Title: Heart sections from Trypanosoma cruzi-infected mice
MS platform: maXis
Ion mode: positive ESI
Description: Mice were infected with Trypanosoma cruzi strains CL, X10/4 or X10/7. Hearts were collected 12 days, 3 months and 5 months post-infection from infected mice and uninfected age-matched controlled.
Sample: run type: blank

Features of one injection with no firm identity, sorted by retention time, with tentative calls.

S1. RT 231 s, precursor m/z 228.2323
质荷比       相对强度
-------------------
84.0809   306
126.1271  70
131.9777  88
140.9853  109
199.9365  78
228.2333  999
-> C14H30NO+; most likely C14H29NO as [M+H]+. No structure assigned. (p = 0.79).
Assigned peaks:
84.0809 C5H10N+
126.1271 C8H16N+
228.2333 C14H30NO+ (precursor)

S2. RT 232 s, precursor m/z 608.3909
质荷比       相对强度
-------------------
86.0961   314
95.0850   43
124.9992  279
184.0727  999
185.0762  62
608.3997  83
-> Tentatively the lipid PC 22:1;O (C30H58NO9P, [M+H]+). (p = 0.62).
Assigned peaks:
86.0961 C5H12N+
95.0850 C7H11+

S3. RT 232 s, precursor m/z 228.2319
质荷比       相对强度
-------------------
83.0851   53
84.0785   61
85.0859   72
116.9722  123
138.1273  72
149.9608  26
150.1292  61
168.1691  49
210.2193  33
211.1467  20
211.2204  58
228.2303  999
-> The ion is C14H30NO+. A better scan would help confirm this.

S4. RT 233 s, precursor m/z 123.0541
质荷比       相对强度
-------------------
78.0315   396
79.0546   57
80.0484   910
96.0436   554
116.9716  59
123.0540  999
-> [M+H]+ of C6H6N2O, probably Nicotinamide, NC(=O)c1cccnc1. (p = 0.89).
Assigned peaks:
78.0315 C5H4N+
80.0484 C5H6N+
96.0436 C5H6NO+
123.0540 C6H7N2O+ (precursor)
Structure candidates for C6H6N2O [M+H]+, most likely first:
Nicotinamide, NC(=O)c1cccnc1 (0.89)
none of these (0.11)

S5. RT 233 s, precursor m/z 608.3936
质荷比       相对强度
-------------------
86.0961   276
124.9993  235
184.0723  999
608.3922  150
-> Tentatively the lipid PC 22:1;O (C30H58NO9P, [M+H]+). (p = 0.63).
Assigned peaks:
86.0961 C5H12N+
608.3922 C30H59NO9P+ (precursor)

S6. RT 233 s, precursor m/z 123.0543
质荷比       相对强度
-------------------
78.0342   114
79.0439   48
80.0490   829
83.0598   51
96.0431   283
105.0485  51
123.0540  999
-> [M+H]+ of C6H6N2O, probably Nicotinamide, NC(=O)c1cccnc1. Class: Pyridines and derivatives. (p = 0.90).
Assigned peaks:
78.0342 C5H4N+
80.0490 C5H6N+
96.0431 C5H6NO+
123.0540 C6H7N2O+ (precursor)
Structure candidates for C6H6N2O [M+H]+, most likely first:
Nicotinamide, NC(=O)c1cccnc1 (0.90)
none of these (0.10)

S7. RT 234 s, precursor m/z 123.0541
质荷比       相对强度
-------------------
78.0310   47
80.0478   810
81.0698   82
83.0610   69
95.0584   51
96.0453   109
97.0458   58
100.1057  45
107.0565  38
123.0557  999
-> [M+H]+ of C6H6N2O, probably Nicotinamide, NC(=O)c1cccnc1. Class: Pyridines and derivatives. (p = 0.86).
Assigned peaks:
80.0478 C5H6N+
95.0584 C5H7N2+
96.0453 C5H6NO+
123.0557 C6H7N2O+ (precursor)
Structure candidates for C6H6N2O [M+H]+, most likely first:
Nicotinamide, NC(=O)c1cccnc1 (0.86)
none of these (0.14)

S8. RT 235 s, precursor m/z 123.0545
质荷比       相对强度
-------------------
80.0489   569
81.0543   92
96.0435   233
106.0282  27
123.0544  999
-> [M+H]+ of C6H6N2O, probably Nicotinamide, NC(=O)c1cccnc1. Class: Pyridines and derivatives. (p = 0.88).
Assigned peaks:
80.0489 C5H6N+
96.0435 C5H6NO+
106.0282 C6H4NO+
123.0544 C6H7N2O+ (precursor)
Structure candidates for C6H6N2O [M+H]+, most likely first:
Nicotinamide, NC(=O)c1cccnc1 (0.88)
none of these (0.12)

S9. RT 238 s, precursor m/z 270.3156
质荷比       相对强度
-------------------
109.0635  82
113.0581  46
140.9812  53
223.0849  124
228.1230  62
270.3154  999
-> Best ion formula, uncertain: C18H40N+.

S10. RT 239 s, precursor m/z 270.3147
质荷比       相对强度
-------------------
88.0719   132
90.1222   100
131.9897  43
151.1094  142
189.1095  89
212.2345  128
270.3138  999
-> Best ion formula, uncertain: C18H40N+.

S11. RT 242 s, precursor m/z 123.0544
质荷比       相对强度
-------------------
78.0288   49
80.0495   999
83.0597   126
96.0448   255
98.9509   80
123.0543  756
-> [M+H]+ of C6H6N2O, probably Nicotinamide, NC(=O)c1cccnc1. Class: Pyridines and derivatives. (p = 0.89).
Assigned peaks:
80.0495 C5H6N+
96.0448 C5H6NO+
123.0543 C6H7N2O+ (precursor)
Structure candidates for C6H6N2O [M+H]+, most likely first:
Nicotinamide, NC(=O)c1cccnc1 (0.89)
Isonicotinamide, NC(=O)c1ccncc1 (0.06)
none of these (0.05)

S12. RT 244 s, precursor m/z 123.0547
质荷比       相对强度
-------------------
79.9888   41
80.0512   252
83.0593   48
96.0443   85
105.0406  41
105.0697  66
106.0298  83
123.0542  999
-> The ion is C6H7N2O+. A better scan would help confirm this.

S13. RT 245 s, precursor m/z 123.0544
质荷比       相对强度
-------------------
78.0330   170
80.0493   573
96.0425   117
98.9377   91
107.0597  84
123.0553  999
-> Tentatively Nicotinamide, NC(=O)c1cccnc1 or a related isomer (C6H6N2O, [M+H]+). (p = 0.50).
Assigned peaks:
78.0330 C5H4N+
80.0493 C5H6N+
96.0425 C5H6NO+
123.0553 C6H7N2O+ (precursor)
Structure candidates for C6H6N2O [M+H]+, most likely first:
Nicotinamide, NC(=O)c1cccnc1 (0.26)
Isonicotinamide, NC(=O)c1ccncc1 (0.04)
none of these (0.70)

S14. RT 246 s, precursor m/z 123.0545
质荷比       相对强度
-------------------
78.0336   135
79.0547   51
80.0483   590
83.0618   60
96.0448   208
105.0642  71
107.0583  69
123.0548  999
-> [M+H]+ of C6H6N2O, probably Nicotinamide, NC(=O)c1cccnc1. (p = 0.87).
Assigned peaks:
78.0336 C5H4N+
80.0483 C5H6N+
96.0448 C5H6NO+
123.0548 C6H7N2O+ (precursor)
Structure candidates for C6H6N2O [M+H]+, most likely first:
Nicotinamide, NC(=O)c1cccnc1 (0.87)
none of these (0.13)

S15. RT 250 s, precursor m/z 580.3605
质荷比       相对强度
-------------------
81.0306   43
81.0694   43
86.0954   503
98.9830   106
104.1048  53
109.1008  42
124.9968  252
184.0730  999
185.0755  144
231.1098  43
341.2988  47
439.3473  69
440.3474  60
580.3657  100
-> Best ion formula, uncertain: C28H55NO9P+. (p = 0.87).
Assigned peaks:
81.0694 C6H9+
86.0954 C5H12N+
98.9830 H4O4P+
104.1048 C5H14NO+
109.1008 C8H13+
439.3473 C23H52O5P+
440.3474 C22H51NO5P+

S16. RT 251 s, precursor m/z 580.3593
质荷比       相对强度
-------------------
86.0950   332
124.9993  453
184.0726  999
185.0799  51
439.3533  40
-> C28H55NO9P+; most likely C28H54NO9P as [M+H]+. No structure assigned. (p = 0.82).
Assigned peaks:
86.0950 C5H12N+
185.0799 C9H13O4+
439.3533 C23H52O5P+

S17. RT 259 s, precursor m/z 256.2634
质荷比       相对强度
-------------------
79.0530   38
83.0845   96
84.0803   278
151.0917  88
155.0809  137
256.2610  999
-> C16H34NO+; most likely C16H33NO as [M+H]+. No structure assigned. (p = 0.74).
Assigned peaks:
79.0530 C6H7+
83.0845 C6H11+
84.0803 C5H10N+
256.2610 C16H34NO+ (precursor)
Structure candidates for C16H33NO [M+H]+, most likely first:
4-ethyl-2-methyl-1-piperidin-2-yloctan-2-ol, CCCCC(CC)CC(C)(O)CC1CCCCN1 (0.04)
2-methyl-1-piperidin-2-yldecan-2-ol, CCCCCCCCC(C)(O)CC1CCCCN1 (0.04)
CCCCCCCCCC1CC(O)CC(C)N1C (in silico) (0.03)
none of these (0.89)

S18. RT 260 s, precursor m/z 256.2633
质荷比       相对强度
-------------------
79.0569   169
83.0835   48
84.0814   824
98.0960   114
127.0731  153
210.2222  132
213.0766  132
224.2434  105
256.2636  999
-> Best ion formula, uncertain: C16H34NO+. (p = 0.81).
Assigned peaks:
83.0835 C6H11+
84.0814 C5H10N+
98.0960 C6H12N+
210.2222 C14H28N+
256.2636 C16H34NO+ (precursor)
Structure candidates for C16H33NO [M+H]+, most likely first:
1-dodecyl-1-oxidopyrrolidin-1-ium, CCCCCCCCCCCC[N+]1([O-])CCCC1 (0.11)
12-pyrrolidin-1-yldodecan-1-ol, OCCCCCCCCCCCCN1CCCC1 (0.04)
3-[4-(2-propylpentyl)piperidin-1-yl]propan-1-ol, CCCC(CCC)CC1CCN(CCCO)CC1 (0.03)
none of these (0.82)

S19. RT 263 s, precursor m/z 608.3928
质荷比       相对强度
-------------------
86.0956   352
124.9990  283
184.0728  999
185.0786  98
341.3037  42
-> Tentatively the lipid PC 22:1;O (C30H58NO9P, [M+H]+). (p = 0.62).
Assigned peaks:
86.0956 C5H12N+
341.3037 C21H41O3+
